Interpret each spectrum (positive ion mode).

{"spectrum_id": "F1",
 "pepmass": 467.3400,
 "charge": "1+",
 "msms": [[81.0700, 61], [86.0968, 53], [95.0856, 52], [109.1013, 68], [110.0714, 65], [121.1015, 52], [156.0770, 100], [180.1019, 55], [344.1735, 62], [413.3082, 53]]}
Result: Precursor loses 3 H2O to 413.3082. Fragments with one fitting formula: 121.1015 C9H13+, 109.1013 C8H13+, 95.0856 C7H11+, 86.0968 C5H12N+, 81.0700 C6H9+. Formula: undetermined. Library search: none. It comes off at 3.1 min.

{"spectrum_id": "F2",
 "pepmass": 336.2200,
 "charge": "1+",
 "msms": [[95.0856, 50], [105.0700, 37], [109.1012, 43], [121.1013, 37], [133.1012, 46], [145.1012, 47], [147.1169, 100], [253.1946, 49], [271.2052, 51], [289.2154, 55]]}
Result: Fragments with one fitting formula: 147.1169 C11H15+, 145.1012 C11H13+, 133.1012 C10H13+, 121.1013 C9H13+, 109.1012 C8H13+, 105.0700 C8H9+, 95.0856 C7H11+. Formula: undetermined. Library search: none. It comes off at 3.1 min.

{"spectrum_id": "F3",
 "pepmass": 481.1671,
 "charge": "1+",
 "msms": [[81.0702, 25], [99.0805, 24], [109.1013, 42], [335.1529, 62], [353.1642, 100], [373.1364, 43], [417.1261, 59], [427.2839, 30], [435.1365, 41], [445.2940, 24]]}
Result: Fragments with one fitting formula: 109.1013 C8H13+, 81.0702 C6H9+. Formula: undetermined. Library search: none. It comes off at 3.1 min.

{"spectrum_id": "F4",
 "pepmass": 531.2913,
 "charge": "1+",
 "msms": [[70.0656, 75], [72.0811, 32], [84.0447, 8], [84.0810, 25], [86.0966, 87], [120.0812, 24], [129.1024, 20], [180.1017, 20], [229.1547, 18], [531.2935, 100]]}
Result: Ranked ion formulas (unconfirmed): C25H43N2O10+, score 0.65. Top candidate: [M+H]+ of C25H42N2O10. If C25H43N2O10+: peaks explained: 229.1547 C11H21N2O3+, 180.1017 C10H14NO2+, 129.1024 C6H13N2O+, 120.0812 C8H10N+, 86.0966 C5H12N+, 84.0810 C5H10N+, 84.0447 C4H6NO+, 72.0811 C4H10N+, 70.0656 C4H8N+. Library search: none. It comes off at 2.9 min.

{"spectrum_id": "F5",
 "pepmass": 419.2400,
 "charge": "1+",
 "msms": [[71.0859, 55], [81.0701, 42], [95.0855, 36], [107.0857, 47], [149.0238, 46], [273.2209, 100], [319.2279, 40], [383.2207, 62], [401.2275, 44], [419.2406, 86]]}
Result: Precursor loses 2 H2O to 383.2207. Fragments with one fitting formula: 107.0857 C8H11+, 95.0855 C7H11+, 81.0701 C6H9+, 71.0859 C5H11+. Formula: undetermined. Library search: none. It comes off at 3.1 min.

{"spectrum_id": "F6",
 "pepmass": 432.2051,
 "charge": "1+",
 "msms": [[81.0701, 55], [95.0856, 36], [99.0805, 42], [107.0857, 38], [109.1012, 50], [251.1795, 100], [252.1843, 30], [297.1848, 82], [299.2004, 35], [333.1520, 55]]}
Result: Fragments with one fitting formula: 109.1012 C8H13+, 107.0857 C8H11+, 95.0856 C7H11+, 81.0701 C6H9+. Formula: undetermined. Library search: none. It comes off at 3.1 min.

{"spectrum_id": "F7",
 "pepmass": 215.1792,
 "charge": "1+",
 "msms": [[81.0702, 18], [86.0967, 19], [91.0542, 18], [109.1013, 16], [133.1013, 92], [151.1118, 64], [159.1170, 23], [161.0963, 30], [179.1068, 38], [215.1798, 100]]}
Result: Precursor loses C4H8 to 159.1170. Fragments with one fitting formula: 159.1170 C12H15+, 133.1013 C10H13+, 109.1013 C8H13+, 91.0542 C7H7+, 81.0702 C6H9+. Formula: undetermined. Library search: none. It comes off at 3.3 min.

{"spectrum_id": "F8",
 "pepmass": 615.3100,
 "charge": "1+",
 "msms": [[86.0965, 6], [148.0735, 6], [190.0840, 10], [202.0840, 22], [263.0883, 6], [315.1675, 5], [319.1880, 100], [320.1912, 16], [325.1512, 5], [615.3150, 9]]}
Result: Ion C33H44N4NaO6+, likely [M+Na]+ of C33H44N4O6; structure open. It comes off at 3.2 min.
Chance of each structure for C33H44N4O6 [M+Na]+: Urobilinogen, CCC1=C(C)C(Cc2[nH]c(Cc3[nH]c(CC4NC(=O)C(C)=C4CC)c(C)c3CCC(=O)O)c(CCC(=O)O)c2C)NC1=O: 50%; CCC1=C(C)C(Cc2[nH]c(Cc3[nH]c(CC4NC(=O)C(CC)=C4C)c(C)c3CCC(=O)O)c(CCC(=O)O)c2C)NC1=O: 6%; not listed: 44%
Peaks: 86.0965 = C5H12N+; 148.0735 = C7H11NNaO+; 190.0840 = C9H13NNaO2+; 202.0840 = C10H13NNaO2+; 263.0883 = C12H16NaO5+; 615.3150 = C33H44N4NaO6+ precursor

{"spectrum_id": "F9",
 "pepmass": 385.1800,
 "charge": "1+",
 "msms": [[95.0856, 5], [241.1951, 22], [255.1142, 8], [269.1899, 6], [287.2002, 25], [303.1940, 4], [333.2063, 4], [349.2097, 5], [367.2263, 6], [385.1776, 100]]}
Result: Fragments with one fitting formula: 95.0856 C7H11+. Formula: undetermined. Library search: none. It comes off at 3.2 min.

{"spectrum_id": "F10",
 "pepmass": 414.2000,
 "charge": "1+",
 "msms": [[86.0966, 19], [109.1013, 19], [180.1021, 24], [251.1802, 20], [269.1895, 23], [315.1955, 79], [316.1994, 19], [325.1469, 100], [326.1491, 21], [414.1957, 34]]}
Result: Fragments with one fitting formula: 109.1013 C8H13+, 86.0966 C5H12N+. Formula: undetermined. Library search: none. It comes off at 3.0 min.

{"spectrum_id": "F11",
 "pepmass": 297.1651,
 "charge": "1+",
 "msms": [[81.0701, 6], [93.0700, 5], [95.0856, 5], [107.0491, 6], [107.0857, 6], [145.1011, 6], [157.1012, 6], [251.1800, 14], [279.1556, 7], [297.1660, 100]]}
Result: Precursor loses H2O to 279.1556. Fragments with one fitting formula: 157.1012 C12H13+, 145.1011 C11H13+, 107.0857 C8H11+, 95.0856 C7H11+, 93.0700 C7H9+, 81.0701 C6H9+. Formula: undetermined. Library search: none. It comes off at 3.0 min.

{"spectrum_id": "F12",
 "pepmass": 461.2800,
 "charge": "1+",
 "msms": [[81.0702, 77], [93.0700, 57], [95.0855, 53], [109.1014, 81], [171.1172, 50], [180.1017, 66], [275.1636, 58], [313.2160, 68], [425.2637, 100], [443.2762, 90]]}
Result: Fragments with one fitting formula: 171.1172 C13H15+, 109.1014 C8H13+, 95.0855 C7H11+, 93.0700 C7H9+, 81.0702 C6H9+. Formula: undetermined. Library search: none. It comes off at 3.2 min.

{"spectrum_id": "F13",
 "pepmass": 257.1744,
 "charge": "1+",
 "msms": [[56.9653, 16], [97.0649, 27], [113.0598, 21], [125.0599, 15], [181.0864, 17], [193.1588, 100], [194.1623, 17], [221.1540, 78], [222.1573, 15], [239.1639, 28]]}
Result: Ion C14H25O4+, likely [M+H]+ of C14H24O4; structure open. It comes off at 3.2 min.
Peaks: 97.0649 = C6H9O+ (C8H16O3 lost); 113.0598 = C6H9O2+ (C8H16O2 lost); 125.0599 = C7H9O2+ (C7H16O2 lost); 193.1588 = C13H21O+ (CH2O2 + H2O lost); 221.1540 = C14H21O2+ (2 H2O lost); 239.1639 = C14H23O3+ (H2O lost)

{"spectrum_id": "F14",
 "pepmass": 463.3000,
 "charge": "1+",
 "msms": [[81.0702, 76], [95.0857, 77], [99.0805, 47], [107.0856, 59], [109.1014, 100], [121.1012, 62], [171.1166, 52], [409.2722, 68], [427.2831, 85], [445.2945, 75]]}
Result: Fragments with one fitting formula: 171.1166 C13H15+, 121.1012 C9H13+, 109.1014 C8H13+, 107.0856 C8H11+, 95.0857 C7H11+, 81.0702 C6H9+. Ranked ion formulas (unconfirmed): C22H43N2O8+, score 0.09. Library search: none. It comes off at 3.1 min.

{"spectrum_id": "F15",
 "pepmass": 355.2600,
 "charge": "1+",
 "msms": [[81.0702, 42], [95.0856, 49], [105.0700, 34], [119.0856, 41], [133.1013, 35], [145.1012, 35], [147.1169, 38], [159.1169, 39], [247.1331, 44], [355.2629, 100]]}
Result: Fragments with one fitting formula: 159.1169 C12H15+, 147.1169 C11H15+, 145.1012 C11H13+, 133.1013 C10H13+, 119.0856 C9H11+, 105.0700 C8H9+, 95.0856 C7H11+, 81.0702 C6H9+. Ranked ion formulas (unconfirmed): C19H35N2O4+, score 0.12. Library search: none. It comes off at 3.3 min.

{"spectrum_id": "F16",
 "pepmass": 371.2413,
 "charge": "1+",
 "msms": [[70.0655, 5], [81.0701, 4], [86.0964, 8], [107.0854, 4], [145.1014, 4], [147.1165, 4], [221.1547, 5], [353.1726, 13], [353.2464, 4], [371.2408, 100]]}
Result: Fragments with one fitting formula: 147.1165 C11H15+, 145.1014 C11H13+, 107.0854 C8H11+, 86.0964 C5H12N+, 81.0701 C6H9+, 70.0655 C4H8N+. Formula: undetermined. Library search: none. It comes off at 2.9 min.

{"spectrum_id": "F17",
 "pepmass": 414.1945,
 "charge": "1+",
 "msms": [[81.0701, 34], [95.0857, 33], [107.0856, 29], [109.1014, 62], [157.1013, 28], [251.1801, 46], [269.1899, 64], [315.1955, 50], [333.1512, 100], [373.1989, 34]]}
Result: Fragments with one fitting formula: 157.1013 C12H13+, 109.1014 C8H13+, 107.0856 C8H11+, 95.0857 C7H11+, 81.0701 C6H9+. Ranked ion formulas (unconfirmed): C23H29ClN3O2+, score 0.13. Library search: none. It comes off at 3.2 min.

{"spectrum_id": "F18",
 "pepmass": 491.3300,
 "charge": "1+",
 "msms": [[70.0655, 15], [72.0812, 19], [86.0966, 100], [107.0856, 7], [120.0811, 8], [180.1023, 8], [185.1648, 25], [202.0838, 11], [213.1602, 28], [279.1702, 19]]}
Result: Fragments with one fitting formula: 120.0811 C8H10N+, 107.0856 C8H11+, 86.0966 C5H12N+, 72.0812 C4H10N+, 70.0655 C4H8N+. Formula: undetermined. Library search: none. It comes off at 3.0 min.

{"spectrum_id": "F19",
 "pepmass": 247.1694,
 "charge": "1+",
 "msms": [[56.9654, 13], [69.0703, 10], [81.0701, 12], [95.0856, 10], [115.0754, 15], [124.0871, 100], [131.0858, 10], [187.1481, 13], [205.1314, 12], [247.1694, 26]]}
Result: Composition C16H23O2+; not identified further. It comes off at 2.9 min.

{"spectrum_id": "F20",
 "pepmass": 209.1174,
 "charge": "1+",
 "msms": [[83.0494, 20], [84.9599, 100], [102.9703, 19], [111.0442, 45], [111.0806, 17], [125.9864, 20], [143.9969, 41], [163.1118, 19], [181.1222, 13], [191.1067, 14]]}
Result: Ion formula probably C12H17O3+. May be an in-source fragment. It comes off at 3.0 min.

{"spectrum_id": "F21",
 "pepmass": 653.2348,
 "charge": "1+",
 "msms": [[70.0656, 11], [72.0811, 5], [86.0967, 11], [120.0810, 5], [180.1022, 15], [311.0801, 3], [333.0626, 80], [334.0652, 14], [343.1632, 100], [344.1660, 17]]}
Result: Fragments with one fitting formula: 86.0967 C5H12N+, 70.0656 C4H8N+. Formula: undetermined. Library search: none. It comes off at 3.1 min.

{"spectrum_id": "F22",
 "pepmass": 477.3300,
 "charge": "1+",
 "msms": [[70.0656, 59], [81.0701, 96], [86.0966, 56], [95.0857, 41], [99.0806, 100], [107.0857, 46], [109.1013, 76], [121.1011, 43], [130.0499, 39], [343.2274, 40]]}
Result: Fragments with one fitting formula: 130.0499 C5H8NO3+, 121.1011 C9H13+, 109.1013 C8H13+, 107.0857 C8H11+, 95.0857 C7H11+, 86.0966 C5H12N+, 81.0701 C6H9+, 70.0656 C4H8N+. Ranked ion formulas (unconfirmed): C27H45N2O5+, score 0.08. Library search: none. It comes off at 3.1 min.

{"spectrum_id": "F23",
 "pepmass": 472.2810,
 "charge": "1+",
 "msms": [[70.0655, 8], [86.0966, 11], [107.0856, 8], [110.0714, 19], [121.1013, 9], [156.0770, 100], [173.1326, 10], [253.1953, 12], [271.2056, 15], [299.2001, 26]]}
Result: Ion formula probably C26H38N3O5+. It comes off at 3.0 min.
Peaks: 70.0655 = C4H8N+; 86.0966 = C5H12N+; 107.0856 = C8H11+; 110.0714 = C5H8N3+; 121.1013 = C9H13+; 156.0770 = C6H10N3O2+; 173.1326 = C13H17+; 253.1953 = C19H25+; 271.2056 = C19H27O+; 299.2001 = C20H27O2+ (C6H11N3O3 lost)

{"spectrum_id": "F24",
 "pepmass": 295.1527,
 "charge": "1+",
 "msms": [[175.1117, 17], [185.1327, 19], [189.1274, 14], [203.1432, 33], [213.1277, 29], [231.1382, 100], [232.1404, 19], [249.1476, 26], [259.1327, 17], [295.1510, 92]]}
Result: Precursor loses 2 H2O to 259.1327, CH2O2 to 249.1476, CH2O2 + H2O to 231.1382. Ranked ion formulas (unconfirmed): C16H23O5+, score 0.81. Top candidate: [M+H]+ of C16H22O5. If C16H23O5+: peaks explained: 259.1327 C16H19O3+, 249.1476 C15H21O3+, 231.1382 C15H19O2+, 213.1277 C15H17O+, 203.1432 C14H19O+, 189.1274 C13H17O+, 185.1327 C14H17+, 175.1117 C12H15O+. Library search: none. It comes off at 3.0 min.

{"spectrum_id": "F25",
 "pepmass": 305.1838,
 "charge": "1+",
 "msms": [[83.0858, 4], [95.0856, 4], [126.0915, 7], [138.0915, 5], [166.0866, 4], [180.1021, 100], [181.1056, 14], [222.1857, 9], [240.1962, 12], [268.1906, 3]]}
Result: Ion formula probably C17H25N2O3+. A better scan would help confirm this. It comes off at 3.0 min.
Peaks: 83.0858 = C6H11+; 95.0856 = C7H11+; 126.0915 = C7H12NO+ (C10H13NO2 lost); 138.0915 = C8H12NO+ (C9H13NO2 lost); 166.0866 = C9H12NO2+ (C8H13NO lost); 180.1021 = C10H14NO2+ (C7H11NO lost); 222.1857 = C14H24NO+ (C3HNO2 lost)

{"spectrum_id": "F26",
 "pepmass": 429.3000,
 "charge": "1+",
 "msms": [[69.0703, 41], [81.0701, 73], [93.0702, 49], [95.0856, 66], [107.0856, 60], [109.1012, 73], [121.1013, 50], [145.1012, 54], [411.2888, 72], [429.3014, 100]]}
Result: Precursor loses H2O to 411.2888. Fragments with one fitting formula: 145.1012 C11H13+, 121.1013 C9H13+, 109.1012 C8H13+, 107.0856 C8H11+, 95.0856 C7H11+, 93.0702 C7H9+, 81.0701 C6H9+, 69.0703 C5H9+. Formula: undetermined. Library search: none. It comes off at 3.3 min.

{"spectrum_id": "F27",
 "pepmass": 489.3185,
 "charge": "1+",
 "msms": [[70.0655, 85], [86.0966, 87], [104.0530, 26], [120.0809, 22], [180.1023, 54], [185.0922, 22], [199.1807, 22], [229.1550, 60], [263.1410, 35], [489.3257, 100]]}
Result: Fragments with one fitting formula: 120.0809 C8H10N+, 86.0966 C5H12N+, 70.0655 C4H8N+. Formula: undetermined. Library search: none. It comes off at 3.0 min.

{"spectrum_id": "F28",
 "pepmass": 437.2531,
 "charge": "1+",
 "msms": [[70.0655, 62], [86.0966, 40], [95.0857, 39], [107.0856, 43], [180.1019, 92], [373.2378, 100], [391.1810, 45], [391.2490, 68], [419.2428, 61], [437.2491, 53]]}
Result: Precursor loses H2O to 419.2428, CH2O2 to 391.2490, CH2O2 + H2O to 373.2378. Fragments with one fitting formula: 107.0856 C8H11+, 95.0857 C7H11+, 86.0966 C5H12N+, 70.0655 C4H8N+. Ranked ion formulas (unconfirmed): C25H33N4O3+, score 0.18. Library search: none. It comes off at 3.1 min.

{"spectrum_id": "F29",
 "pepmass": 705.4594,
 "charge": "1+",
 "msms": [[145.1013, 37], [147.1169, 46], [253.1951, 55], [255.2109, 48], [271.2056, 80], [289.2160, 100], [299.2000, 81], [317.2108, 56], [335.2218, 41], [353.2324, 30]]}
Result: Fragments with one fitting formula: 147.1169 C11H15+, 145.1013 C11H13+. Ranked ion formulas (unconfirmed): C39H66N2O7P+, score 0.08. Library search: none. It comes off at 3.1 min.

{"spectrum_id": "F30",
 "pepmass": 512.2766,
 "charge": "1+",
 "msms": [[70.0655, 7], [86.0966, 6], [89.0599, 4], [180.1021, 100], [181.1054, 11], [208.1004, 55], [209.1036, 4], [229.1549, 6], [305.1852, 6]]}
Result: Ion formula probably C25H42N3O6S+. It comes off at 3.0 min.
Peaks: 70.0655 = C4H8N+; 86.0966 = C5H12N+; 180.1021 = C10H14NO2+; 208.1004 = C8H18NO3S+; 229.1549 = C11H21N2O3+; 305.1852 = C17H25N2O3+

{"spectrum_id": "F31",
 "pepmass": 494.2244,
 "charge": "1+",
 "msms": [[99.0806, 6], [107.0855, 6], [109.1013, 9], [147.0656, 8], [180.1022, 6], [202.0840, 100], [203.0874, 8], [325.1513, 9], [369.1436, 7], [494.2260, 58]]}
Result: Fragments with one fitting formula: 109.1013 C8H13+, 107.0855 C8H11+. Formula: undetermined. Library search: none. It comes off at 3.2 min.

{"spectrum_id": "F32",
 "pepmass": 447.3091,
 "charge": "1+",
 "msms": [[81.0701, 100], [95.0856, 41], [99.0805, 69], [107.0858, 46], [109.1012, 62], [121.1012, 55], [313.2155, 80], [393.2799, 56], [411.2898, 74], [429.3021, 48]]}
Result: Precursor loses 2 H2O to 411.2898. Fragments with one fitting formula: 121.1012 C9H13+, 109.1012 C8H13+, 107.0858 C8H11+, 95.0856 C7H11+, 81.0701 C6H9+. Formula: undetermined. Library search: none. It comes off at 3.1 min.

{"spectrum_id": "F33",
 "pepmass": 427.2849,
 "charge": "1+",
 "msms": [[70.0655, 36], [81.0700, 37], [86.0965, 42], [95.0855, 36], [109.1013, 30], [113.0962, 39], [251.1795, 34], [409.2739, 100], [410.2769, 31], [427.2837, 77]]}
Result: Precursor loses H2O to 409.2739. Fragments with one fitting formula: 109.1013 C8H13+, 95.0855 C7H11+, 86.0965 C5H12N+, 81.0700 C6H9+, 70.0655 C4H8N+. Formula: undetermined. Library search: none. It comes off at 2.9 min.

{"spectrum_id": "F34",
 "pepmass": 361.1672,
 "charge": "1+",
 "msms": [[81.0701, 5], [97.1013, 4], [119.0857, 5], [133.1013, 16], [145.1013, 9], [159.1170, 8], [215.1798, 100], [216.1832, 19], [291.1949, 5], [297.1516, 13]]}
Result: Ion formula probably C20H25O6+. It comes off at 3.1 min.
Peaks: 81.0701 = C6H9+; 119.0857 = C9H11+; 133.1013 = C10H13+; 145.1013 = C11H13+; 159.1170 = C12H15+; 215.1798 = C16H23+ (C4H2O6 lost)

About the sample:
Sample origin: Rattus norvegicus
MS platform: Q Exactive
Material: feces
Dataset: ONR RatStudy
Tags: Sleep Deprivation
